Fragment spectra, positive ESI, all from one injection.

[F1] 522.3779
95.086   20 <C7H11+>
107.085   6 <C8H11+>
109.101   12 <C8H13+>
111.080   13 <C7H11O+>
121.099   9
123.116   7 <C9H15+>
135.115   9 <C10H15+>
137.095   12 <C9H13O+>
145.100   8 <C11H13+>
147.115   10 <C11H15+>
159.115   11 <C12H15+>
161.133   11
163.111   62 <C11H15O+>
173.132   8 <C13H17+>
175.149   10
181.121   21 <C11H17O2+>
319.236   7
361.269   6
423.322   14 <C29H43O2+ (CH9NO4 lost)>
425.338   17 <C29H45O2+ (CH7NO4 lost)>
435.322   9
441.336   9
453.336   21
469.330   100 <C30H45O4+ (2 H2O + NH3 lost)>
470.330   21
487.340   79 <C30H47O5+ (H2O + NH3 lost)>
487.396   7
488.340   16
Result: Likely formula C30H48O6 ([M+NH4]+, ion C30H52NO6+). Estimated probability 0.86. Retention time: 6.0 min.

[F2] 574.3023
105.033   7 <C7H5O+>
161.131   19
163.148   6 <C12H19+>
191.142   6 <C13H19O+>
209.132   12 <C16H17+>
213.126   5 <C15H17O+>
227.142   8 <C16H19O+>
237.125   7 <C17H17O+>
239.142   5 <C17H19O+>
241.121   5 <C16H17O2+>
251.178   14 <C19H23+>
255.136   9 <C17H19O2+>
255.173   12 <C18H23O+>
269.189   38 <C19H25O+>
270.191   5
279.173   29 <C20H23O+>
287.200   19
297.185   100
298.187   12
315.194   80 <C20H27O3+>
316.199   8
333.205   6
357.205   13 <C22H29O4+>
375.216   25 <C22H31O5+ (C9H13NO4 lost)>
435.236   8 <C24H35O7+ (C7H9NO2 lost)>
437.231   25 <C27H33O5+ (C4H11NO4 lost)>
497.252   6 <C29H37O7+ (C2H7NO2 lost)>
539.262   8 <C31H39O8+ (H2O + NH3 lost)>
Result: Likely formula C31H40O9 ([M+NH4]+, ion C31H44NO9+). Estimated probability 0.93. Retention time: 6.0 min.

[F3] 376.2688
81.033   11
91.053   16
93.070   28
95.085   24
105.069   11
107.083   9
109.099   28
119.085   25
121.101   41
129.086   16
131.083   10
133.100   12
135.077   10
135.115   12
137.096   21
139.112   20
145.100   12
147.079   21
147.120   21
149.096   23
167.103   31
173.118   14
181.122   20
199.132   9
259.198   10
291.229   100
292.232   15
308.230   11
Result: Tentative composition C19H38NO6+. Retention time: 5.8 min.

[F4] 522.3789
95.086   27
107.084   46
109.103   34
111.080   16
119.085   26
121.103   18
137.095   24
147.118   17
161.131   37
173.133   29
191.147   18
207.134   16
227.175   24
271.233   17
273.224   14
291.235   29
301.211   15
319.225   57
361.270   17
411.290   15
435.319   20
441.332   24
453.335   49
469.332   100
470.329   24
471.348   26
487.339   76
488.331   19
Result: Tentative composition C30H52NO6+. Retention time: 5.9 min.

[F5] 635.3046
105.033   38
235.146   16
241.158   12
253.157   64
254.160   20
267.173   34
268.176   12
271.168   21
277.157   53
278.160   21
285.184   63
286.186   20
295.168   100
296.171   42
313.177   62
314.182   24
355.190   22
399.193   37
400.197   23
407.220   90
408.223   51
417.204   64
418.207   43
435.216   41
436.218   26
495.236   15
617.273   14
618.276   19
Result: Losses from the precursor: NH3 to 618.276. Retention time: 6.2 min.

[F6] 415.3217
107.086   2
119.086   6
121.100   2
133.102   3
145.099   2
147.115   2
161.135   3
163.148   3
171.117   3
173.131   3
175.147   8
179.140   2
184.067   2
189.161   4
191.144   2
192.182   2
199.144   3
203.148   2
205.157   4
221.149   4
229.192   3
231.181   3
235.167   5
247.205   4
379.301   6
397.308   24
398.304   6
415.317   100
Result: Tentative composition C27H43O3+. Retention time: 6.3 min.

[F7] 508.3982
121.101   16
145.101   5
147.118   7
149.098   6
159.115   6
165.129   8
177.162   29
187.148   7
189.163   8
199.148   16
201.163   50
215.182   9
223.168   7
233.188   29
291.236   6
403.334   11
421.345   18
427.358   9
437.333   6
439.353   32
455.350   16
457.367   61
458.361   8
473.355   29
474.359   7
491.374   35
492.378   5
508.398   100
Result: Likely formula C30H50O5 ([M+NH4]+, ion C30H54NO5+). Retention time: 6.4 min.

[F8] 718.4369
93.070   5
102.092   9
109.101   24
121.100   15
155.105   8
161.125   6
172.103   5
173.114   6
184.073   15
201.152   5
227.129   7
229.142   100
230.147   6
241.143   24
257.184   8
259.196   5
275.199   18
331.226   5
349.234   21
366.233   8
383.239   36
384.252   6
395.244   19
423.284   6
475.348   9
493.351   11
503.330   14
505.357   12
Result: Small ions: 109.101 C8H13+. Retention time: 6.3 min.

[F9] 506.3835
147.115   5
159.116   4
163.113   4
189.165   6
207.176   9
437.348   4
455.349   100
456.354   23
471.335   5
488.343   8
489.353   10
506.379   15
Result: Tentative composition C30H52NO5+. Another ion of the same compound would help confirm this. Retention time: 6.4 min.

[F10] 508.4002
109.100   8 <C8H13+>
119.085   6 <C9H11+>
121.100   14
133.101   7 <C10H13+>
147.124   5
149.136   7
157.101   6
161.132   9
163.149   7
173.132   13
175.149   7
187.144   7
189.163   5 <C14H21+>
201.163   25 <C15H21+>
215.178   7 <C16H23+>
233.191   9
357.292   4
429.332   4 <C28H45O3+ (C2H9NO2 lost)>
437.344   8
439.356   15
454.337   4
455.349   16 <C30H47O3+ (2 H2O + NH3 lost)>
457.368   10
472.352   13 <C30H48O4+•>
473.360   100 <C30H49O4+ (H2O + NH3 lost)>
474.359   18
490.356   5
491.371   23 <C30H51O5+ (NH3 lost)>
Result: Tentative composition C30H54NO5+. Estimated probability 0.57. Retention time: 6.2 min.

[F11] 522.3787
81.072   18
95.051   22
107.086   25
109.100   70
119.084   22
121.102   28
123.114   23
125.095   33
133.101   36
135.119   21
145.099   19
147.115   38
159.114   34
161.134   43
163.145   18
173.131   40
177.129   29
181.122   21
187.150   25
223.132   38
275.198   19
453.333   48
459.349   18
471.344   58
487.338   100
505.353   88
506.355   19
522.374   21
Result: Tentative composition C30H52NO6+. Retention time: 6.4 min.

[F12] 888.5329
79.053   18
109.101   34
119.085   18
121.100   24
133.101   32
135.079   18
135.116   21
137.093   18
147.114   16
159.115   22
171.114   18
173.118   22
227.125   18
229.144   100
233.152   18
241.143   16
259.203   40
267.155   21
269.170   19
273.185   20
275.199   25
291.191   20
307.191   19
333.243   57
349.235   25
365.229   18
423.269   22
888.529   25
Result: Small ions: 135.116 C10H15+, 135.079 C9H11O+, 133.101 C10H13+, 119.085 C9H11+, 109.101 C8H13+. Retention time: 6.1 min.

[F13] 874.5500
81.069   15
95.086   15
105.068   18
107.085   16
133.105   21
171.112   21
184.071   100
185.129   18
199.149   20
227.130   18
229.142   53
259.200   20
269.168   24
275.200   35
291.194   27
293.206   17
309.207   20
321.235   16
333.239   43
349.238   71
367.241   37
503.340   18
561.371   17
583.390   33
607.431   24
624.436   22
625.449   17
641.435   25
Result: Small ions: 107.085 C8H11+, 81.069 C6H9+. Retention time: 5.7 min.

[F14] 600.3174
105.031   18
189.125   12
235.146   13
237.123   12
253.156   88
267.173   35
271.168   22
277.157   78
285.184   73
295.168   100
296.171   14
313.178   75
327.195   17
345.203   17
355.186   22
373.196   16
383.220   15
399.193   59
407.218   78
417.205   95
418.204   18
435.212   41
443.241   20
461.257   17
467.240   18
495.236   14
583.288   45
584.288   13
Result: Losses from the precursor: NH3 to 583.288. Retention time: 6.2 min.

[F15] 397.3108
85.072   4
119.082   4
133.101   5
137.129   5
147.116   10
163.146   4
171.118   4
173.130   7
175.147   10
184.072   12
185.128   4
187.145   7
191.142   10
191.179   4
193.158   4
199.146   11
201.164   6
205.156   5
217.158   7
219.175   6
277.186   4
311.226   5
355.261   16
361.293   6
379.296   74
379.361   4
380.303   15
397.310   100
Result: Formula candidates: C27H41O2+ 0.23. Small ions: 147.116 C11H15+, 133.101 C10H13+. Retention time: 6.4 min.

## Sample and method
Source: Euphorbia acanthothamnos
Mass spectrometer: maXis
Run details: material: whole plant, pooled specimens; method: LC-MS/MS reverse phase C18, ESI positive, qTOF maXis II; extract: ethyl acetate then acetonitrile; setting: botanical garden greenhouse
Title: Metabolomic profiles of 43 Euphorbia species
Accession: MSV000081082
